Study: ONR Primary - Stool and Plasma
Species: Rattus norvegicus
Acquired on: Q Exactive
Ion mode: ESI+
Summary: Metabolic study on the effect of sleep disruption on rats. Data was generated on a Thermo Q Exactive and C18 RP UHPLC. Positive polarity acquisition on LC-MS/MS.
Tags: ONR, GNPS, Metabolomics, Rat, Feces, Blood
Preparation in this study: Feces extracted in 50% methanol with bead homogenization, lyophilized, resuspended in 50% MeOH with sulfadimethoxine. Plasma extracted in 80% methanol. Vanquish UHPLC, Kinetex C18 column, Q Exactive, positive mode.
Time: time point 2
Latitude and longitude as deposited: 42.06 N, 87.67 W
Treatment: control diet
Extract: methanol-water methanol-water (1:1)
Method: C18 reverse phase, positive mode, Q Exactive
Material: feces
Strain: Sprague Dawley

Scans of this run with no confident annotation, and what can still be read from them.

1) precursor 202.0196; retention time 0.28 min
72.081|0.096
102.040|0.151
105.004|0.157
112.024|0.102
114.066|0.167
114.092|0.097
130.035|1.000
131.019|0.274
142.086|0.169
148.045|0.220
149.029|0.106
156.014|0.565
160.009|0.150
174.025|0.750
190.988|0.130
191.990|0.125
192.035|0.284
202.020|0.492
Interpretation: Neutral losses: CO to 174.025, C2H2O to 160.009, CH2O2 to 156.014. No formula scored well. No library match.

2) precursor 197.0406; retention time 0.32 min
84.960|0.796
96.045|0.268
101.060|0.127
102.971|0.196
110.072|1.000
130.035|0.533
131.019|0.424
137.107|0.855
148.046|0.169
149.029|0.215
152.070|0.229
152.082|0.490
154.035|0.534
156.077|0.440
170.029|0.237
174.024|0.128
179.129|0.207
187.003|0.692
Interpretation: Neutral losses: HCN to 170.029, HNCO to 154.035. Fragments with one fitting formula: 101.060 C5H9O2+. No formula scored well. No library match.

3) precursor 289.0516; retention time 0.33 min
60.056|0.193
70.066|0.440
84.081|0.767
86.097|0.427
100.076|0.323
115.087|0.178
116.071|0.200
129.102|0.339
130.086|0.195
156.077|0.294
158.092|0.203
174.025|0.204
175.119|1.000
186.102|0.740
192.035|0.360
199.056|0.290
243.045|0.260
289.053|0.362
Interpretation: Fragments with one fitting formula: 86.097 C5H12N+, 84.081 C5H10N+, 70.066 C4H8N+. Possible markers: 86.097 (leucine or isoleucine immonium), 84.081 (lysine or pipecolate immonium), 70.066 (proline immonium). No formula scored well. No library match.

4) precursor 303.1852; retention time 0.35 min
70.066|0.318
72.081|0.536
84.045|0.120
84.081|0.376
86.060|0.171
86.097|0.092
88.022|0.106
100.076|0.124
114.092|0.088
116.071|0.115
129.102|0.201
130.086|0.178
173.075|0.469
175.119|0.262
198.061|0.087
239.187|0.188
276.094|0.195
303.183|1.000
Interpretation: Fragments with one fitting formula: 130.086 C6H12NO2+, 129.102 C6H13N2O+, 116.071 C5H10NO2+, 114.092 C6H12NO+, 100.076 C5H10NO+, 86.097 C5H12N+, 86.060 C4H8NO+, 84.081 C5H10N+, 84.045 C4H6NO+. Possible markers: 86.097 (leucine or isoleucine immonium), 84.081 (lysine or pipecolate immonium), 84.045 (glutamate or glutamine fragment). No formula scored well. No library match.

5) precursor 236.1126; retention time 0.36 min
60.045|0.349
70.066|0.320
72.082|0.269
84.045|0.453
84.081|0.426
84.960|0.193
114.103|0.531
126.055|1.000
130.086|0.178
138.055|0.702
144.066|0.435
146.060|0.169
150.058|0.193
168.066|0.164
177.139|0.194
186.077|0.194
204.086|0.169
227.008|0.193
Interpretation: [M+H]+ of C9H17NO6; a weak lead is Methyl 2-acetamido-2-deoxy-glucopyranoside, COC1OC(CO)C(O)C(O)C1NC(C)=O or something close to it. Class: Organooxygen compounds.
Candidates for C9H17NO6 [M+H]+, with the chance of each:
- Methyl 2-acetamido-2-deoxy-glucopyranoside, COC1OC(CO)C(O)C(O)C1NC(C)=O 21%
- COC1C(O)C(CO)OC(O)C1NC(C)=O 4%
- other 75%
Assigned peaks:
- 204.086 = C8H14NO5+ (loss of CH4O)
- 186.077 = C8H12NO4+ (loss of CH6O2)
- 168.066 = C8H10NO3+ (loss of CH8O3)
- 146.060 = C9H8NO+ (loss of H10O5)
- 144.066 = C6H10NO3+ (loss of C3H8O3)
- 138.055 = C7H8NO2+ (loss of C2H10O4)
- 130.086 = C6H12NO2+ (loss of C3H6O4)
- 126.055 = C6H8NO2+ (loss of C3H10O4)
- 84.081 = C5H10N+ (loss of C4H8O6)
- 84.045 = C4H6NO+ (loss of C5H12O5)
- 72.082 = C4H10N+ (loss of C5H8O6)
- 70.066 = C4H8N+ (loss of C5H10O6)
- 60.045 = C2H6NO+ (loss of C7H12O5)

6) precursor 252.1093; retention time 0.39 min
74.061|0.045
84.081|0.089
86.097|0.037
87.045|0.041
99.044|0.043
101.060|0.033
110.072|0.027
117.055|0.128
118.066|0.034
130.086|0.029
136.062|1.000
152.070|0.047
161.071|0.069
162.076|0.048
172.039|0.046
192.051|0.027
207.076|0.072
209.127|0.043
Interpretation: Tentatively Deoxyadenosine, Nc1ncnc2c1ncn2C1CC(O)C(CO)O1 (C10H13N5O3, [M+H]+).
Candidates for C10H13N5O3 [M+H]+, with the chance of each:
- Deoxyadenosine, Nc1ncnc2c1ncn2C1CC(O)C(CO)O1 51%
- 5'-deoxyadenosine, CC1OC(n2cnc3c(N)ncnc32)C(O)C1O 5%
- other 44%
Assigned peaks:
- 161.071 = C9H9N2O+ (loss of CH5N3O2)
- 152.070 = C8H10NO2+ (loss of C2H4N4O)
- 136.062 = C5H6N5+ (loss of C5H8O3)
- 117.055 = C5H9O3+ (loss of C5H5N5)
- 99.044 = C5H7O2+ (loss of C5H7N5O)
- 87.045 = C4H7O2+ (loss of C6H7N5O)
- 84.081 = C5H10N+ (loss of C5H4N4O3)
- 74.061 = C3H8NO+ (loss of C7H6N4O2)

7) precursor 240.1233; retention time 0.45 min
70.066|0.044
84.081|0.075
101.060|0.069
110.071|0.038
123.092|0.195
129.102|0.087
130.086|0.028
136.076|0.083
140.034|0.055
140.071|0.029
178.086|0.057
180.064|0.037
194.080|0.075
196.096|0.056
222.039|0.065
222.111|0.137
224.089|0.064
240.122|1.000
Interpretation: The ion is C12H18NO4+. A better scan would help confirm this.

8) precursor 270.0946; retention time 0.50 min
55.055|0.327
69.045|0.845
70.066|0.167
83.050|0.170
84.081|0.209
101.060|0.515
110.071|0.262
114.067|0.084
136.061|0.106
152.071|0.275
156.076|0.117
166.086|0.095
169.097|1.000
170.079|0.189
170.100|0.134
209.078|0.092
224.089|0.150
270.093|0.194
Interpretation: Ion formula probably C10H17NNaO6+. Another ion of the same compound would help confirm this.

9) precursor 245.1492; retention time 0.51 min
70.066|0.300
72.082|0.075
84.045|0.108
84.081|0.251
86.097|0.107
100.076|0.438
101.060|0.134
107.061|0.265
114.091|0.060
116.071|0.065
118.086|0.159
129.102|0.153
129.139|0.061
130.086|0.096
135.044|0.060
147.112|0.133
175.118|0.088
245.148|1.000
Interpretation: Fragments with one fitting formula: 130.086 C6H12NO2+, 129.139 C7H17N2+, 129.102 C6H13N2O+, 118.086 C5H12NO2+, 116.071 C5H10NO2+, 114.091 C6H12NO+, 101.060 C5H9O2+, 100.076 C5H10NO+, 86.097 C5H12N+, 84.081 C5H10N+, 84.045 C4H6NO+, 70.066 C4H8N+. Possible markers: 86.097 (leucine or isoleucine immonium), 84.081 (lysine or pipecolate immonium), 84.045 (glutamate or glutamine fragment). Tentative formulas, best first: C11H21N2O4+ (76% of fragment height). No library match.

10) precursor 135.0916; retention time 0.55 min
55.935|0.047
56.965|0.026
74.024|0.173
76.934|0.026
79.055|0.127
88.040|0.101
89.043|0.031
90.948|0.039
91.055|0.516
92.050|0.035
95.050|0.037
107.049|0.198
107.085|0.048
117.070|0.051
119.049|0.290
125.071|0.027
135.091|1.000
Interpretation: The ion is C8H11N2+.

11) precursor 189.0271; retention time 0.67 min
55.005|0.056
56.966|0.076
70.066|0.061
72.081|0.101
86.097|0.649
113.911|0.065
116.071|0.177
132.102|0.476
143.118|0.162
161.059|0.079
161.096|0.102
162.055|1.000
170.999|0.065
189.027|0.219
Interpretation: The ion is C7H6N2NaO3+. Another ion of the same compound would help confirm this. Much of the strong signal is not assigned to this ion.

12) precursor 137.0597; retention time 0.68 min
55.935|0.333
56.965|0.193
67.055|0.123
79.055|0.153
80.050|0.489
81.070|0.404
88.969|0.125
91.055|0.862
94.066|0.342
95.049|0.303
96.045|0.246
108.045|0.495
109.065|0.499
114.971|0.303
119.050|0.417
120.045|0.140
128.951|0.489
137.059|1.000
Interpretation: Ion C8H9O2+, likely [M+H]+ of C8H8O2; structure open.

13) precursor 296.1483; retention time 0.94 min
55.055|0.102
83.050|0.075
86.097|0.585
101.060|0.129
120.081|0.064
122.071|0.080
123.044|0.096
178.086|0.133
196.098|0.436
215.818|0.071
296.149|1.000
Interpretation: Ion formula probably C15H22NO5+.
Assigned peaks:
- 296.149 = precursor
- 196.098 = C10H14NO3+ (loss of C5H8O2)
- 178.086 = C10H12NO2+ (loss of C5H10O3)
- 123.044 = C7H7O2+ (loss of C8H15NO3)
- 120.081 = C8H10N+ (loss of C7H12O5)
- 101.060 = C5H9O2+ (loss of C10H13NO3)
- 86.097 = C5H12N+
- 83.050 = C5H7O+
- 55.055 = C4H7+

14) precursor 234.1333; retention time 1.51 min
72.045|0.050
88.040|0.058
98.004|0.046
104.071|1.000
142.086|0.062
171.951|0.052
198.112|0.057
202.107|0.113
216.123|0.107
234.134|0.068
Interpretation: Tentatively Methyl pantothenate, COC(=O)CCNC(=O)C(O)C(C)(C)CO (C10H19NO5, [M+H]+). Class: Carboxylic acids and derivatives.
Candidates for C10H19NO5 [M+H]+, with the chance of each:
- Methyl pantothenate, COC(=O)CCNC(=O)C(O)C(C)(C)CO 66%
- other 34%
Assigned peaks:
- 234.134 = precursor
- 216.123 = C10H18NO4+ (loss of H2O)
- 202.107 = C9H16NO4+ (loss of CH4O)
- 198.112 = C10H16NO3+ (loss of 2 H2O)
- 142.086 = C7H12NO2+ (loss of C3H8O3)
- 104.071 = C4H10NO2+ (loss of C6H10O3)
- 88.040 = C3H6NO2+ (loss of C7H14O3)
- 72.045 = C3H6NO+ (loss of C7H14O4)

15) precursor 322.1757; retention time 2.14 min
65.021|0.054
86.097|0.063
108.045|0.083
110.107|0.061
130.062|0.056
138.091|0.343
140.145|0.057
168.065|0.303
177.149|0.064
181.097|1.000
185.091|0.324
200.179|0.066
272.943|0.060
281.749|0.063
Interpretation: Fragments with one fitting formula: 138.091 C8H12NO+, 108.045 C6H6NO+, 86.097 C5H12N+. No formula scored well. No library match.

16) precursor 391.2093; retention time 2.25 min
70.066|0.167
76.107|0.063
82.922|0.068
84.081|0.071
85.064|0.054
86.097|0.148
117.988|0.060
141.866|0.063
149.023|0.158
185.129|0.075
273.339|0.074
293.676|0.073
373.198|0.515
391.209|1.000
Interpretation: Neutral losses: H2O to 373.198. Fragments with one fitting formula: 86.097 C5H12N+, 84.081 C5H10N+. Possible markers: 86.097 (leucine or isoleucine immonium). No formula scored well. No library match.

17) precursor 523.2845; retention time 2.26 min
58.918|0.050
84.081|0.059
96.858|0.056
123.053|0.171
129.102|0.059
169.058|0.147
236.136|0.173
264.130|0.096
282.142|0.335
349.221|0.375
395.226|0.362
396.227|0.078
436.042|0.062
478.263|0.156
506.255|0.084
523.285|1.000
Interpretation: Ion formula probably C22H40N6NaO7+.
Assigned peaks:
- 523.285 = precursor
- 478.263 = C21H37N5NaO6+ (loss of CH3NO)
- 264.130 = C8H18N5O5+
- 169.058 = C5H10N2NaO3+
- 129.102 = C6H13N2O+
- 123.053 = C4H8N2NaO+
- 84.081 = C5H10N+

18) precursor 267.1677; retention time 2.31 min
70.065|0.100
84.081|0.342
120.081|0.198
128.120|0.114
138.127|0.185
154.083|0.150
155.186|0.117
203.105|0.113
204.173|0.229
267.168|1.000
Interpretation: Ion C12H24N2NaO3+, likely [M+Na]+ of C12H24N2O3; structure open. Class: Carboxylic acids and derivatives. A better scan would help confirm this.
Candidates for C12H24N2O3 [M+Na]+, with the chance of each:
- Leucylleucine, CC(C)CC(N)C(=O)NC(CC(C)C)C(=O)O 37%
- Isoleucylisoleucine, CCC(C)C(N)C(=O)NC(C(=O)O)C(C)CC 12%
- H-Ile-Leu-OH, CCC(C)C(N)C(=O)NC(CC(C)C)C(=O)O 11%
- H-Leu-Ile-OH, CCC(C)C(NC(=O)C(N)CC(C)C)C(=O)O 3%
- other 37%
Assigned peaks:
- 267.168 = precursor
- 154.083 = C6H13NNaO2+ (loss of C6H11NO)
- 138.127 = C9H16N+ (loss of C3H8NNaO3)
- 120.081 = C8H10N+ (loss of C4H14NNaO3)
- 84.081 = C5H10N+ (loss of C7H14NNaO3)
- 70.065 = C4H8N+ (loss of C8H16NNaO3)

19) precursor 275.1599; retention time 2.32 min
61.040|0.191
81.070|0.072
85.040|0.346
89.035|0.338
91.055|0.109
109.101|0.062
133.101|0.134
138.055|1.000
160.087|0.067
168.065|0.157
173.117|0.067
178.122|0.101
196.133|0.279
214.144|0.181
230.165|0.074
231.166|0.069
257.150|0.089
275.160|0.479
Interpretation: Ion formula probably C12H23N2O5+.
Assigned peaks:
- 275.160 = precursor
- 257.150 = C12H21N2O4+ (loss of H2O)
- 214.144 = C11H20NO3+ (loss of CH3NO2)
- 196.133 = C11H18NO2+ (loss of CH5NO3)
- 178.122 = C11H16NO+ (loss of CH7NO4)
- 173.117 = C9H17O3+ (loss of C3H6N2O2)
- 138.055 = C7H8NO2+ (loss of C5H15NO3)
- 133.101 = C10H13+ (loss of C2H10N2O5)
- 109.101 = C8H13+ (loss of C4H10N2O5)
- 91.055 = C7H7+ (loss of C5H16N2O5)
- 89.035 = C2H5N2O2+ (loss of C10H18O3)
- 85.040 = C3H5N2O+ (loss of C9H18O4)
- 81.070 = C6H9+ (loss of C6H14N2O5)

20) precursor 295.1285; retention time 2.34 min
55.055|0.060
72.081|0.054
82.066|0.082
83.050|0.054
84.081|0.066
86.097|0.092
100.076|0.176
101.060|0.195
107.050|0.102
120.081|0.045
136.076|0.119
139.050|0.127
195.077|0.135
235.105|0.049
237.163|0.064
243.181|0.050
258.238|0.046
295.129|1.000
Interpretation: Ion formula probably C14H19N2O5+.
Assigned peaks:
- 295.129 = precursor
- 195.077 = C9H11N2O3+ (loss of C5H8O2)
- 139.050 = C6H7N2O2+ (loss of C8H12O3)
- 136.076 = C8H10NO+ (loss of C6H9NO4)
- 120.081 = C8H10N+ (loss of C6H9NO5)
- 107.050 = C7H7O+ (loss of C7H12N2O4)
- 101.060 = C5H9O2+ (loss of C9H10N2O3)
- 100.076 = C5H10NO+ (loss of C9H9NO4)
- 86.097 = C5H12N+
- 84.081 = C5H10N+
- 83.050 = C5H7O+
- 82.066 = C5H8N+
- 72.081 = C4H10N+
- 55.055 = C4H7+

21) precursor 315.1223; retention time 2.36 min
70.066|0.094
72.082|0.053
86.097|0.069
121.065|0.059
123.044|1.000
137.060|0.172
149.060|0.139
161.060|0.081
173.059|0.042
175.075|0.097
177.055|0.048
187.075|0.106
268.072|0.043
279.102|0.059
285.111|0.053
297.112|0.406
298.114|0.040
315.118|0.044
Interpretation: Ion C18H19O5+, likely [M+H]+ of C18H18O5; structure open.
Assigned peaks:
- 297.112 = C18H17O4+ (loss of H2O)
- 279.102 = C18H15O3+ (loss of 2 H2O)
- 187.075 = C12H11O2+ (loss of C6H8O3)
- 177.055 = C10H9O3+ (loss of C8H10O2)
- 175.075 = C11H11O2+ (loss of C7H8O3)
- 161.060 = C10H9O2+ (loss of C8H10O3)
- 149.060 = C9H9O2+ (loss of C9H10O3)
- 137.060 = C8H9O2+ (loss of C10H10O3)
- 123.044 = C7H7O2+ (loss of C11H12O3)
- 121.065 = C8H9O+ (loss of C10H10O4)

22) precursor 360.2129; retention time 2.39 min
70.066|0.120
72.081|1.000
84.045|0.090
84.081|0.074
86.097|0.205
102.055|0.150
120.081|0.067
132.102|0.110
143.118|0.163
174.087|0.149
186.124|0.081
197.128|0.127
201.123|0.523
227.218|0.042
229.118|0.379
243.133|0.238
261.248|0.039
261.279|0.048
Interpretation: Ion C16H30N3O6+, likely [M+H]+ of C16H29N3O6; structure open.
Candidates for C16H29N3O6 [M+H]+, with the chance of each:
- Val-Glu-Ile, CCC(C)C(NC(=O)C(CCC(=O)O)NC(=O)C(N)C(C)C)C(=O)O 7%
- Glu-Val-Ile, CCC(C)C(NC(=O)C(NC(=O)C(N)CCC(=O)O)C(C)C)C(=O)O 3%
- other 90%
Assigned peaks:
- 243.133 = C11H19N2O4+ (loss of C5H11NO2)
- 229.118 = C10H17N2O4+ (loss of C6H13NO2)
- 201.123 = C9H17N2O3+ (loss of C7H13NO3)
- 197.128 = C10H17N2O2+ (loss of C6H13NO4)
- 186.124 = C8H16N3O2+ (loss of C8H14O4)
- 174.087 = C6H12N3O3+ (loss of C10H18O3)
- 143.118 = C7H15N2O+
- 132.102 = C6H14NO2+
- 120.081 = C8H10N+
- 102.055 = C4H8NO2+
- 86.097 = C5H12N+
- 84.081 = C5H10N+
- 84.045 = C4H6NO+
- 72.081 = C4H10N+
- 70.066 = C4H8N+

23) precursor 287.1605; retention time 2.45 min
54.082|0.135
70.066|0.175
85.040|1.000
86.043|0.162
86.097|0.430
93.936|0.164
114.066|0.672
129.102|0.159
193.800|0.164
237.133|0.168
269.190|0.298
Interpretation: Ion formula probably C13H23N2O5+. A better scan would help confirm this.

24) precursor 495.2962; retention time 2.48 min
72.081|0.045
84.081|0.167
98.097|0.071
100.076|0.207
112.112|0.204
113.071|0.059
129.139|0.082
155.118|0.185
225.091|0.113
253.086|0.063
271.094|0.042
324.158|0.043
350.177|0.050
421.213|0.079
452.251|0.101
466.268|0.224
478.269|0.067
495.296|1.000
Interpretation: Ion C28H39N4O4+, likely [M+H]+ of C28H38N4O4; structure open. Class: Macrolactams.
Candidates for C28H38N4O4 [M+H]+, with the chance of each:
- O=C1CC2NCCCNCCCCN(CCCN1)C(=O)CCc1ccc(O)c(c1)Oc1ccc2cc1 (in silico) 18%
- other 82%
Assigned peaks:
- 495.296 = precursor
- 478.269 = C28H36N3O4+ (loss of NH3)
- 421.213 = C25H29N2O4+ (loss of C3H10N2)
- 350.177 = C22H24NO3+ (loss of C6H15N3O)
- 324.158 = C18H20N4O2+•
- 253.086 = C16H13O3+
- 225.091 = C15H13O2+
- 155.118 = C8H15N2O+
- 129.139 = C7H17N2+
- 113.071 = C5H9N2O+
- 112.112 = C7H14N+
- 100.076 = C5H10NO+
- 98.097 = C6H12N+
- 84.081 = C5H10N+
- 72.081 = C4H10N+

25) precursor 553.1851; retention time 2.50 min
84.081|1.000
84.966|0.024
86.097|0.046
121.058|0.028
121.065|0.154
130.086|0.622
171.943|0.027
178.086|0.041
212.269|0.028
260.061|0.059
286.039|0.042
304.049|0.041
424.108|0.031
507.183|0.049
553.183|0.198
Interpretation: Fragments with one fitting formula: 130.086 C6H12NO2+, 121.065 C8H9O+, 84.081 C5H10N+. Possible markers: 84.081 (lysine or pipecolate immonium). Tentative formulas, best first: C21H33N2O15+ (85% of fragment height). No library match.
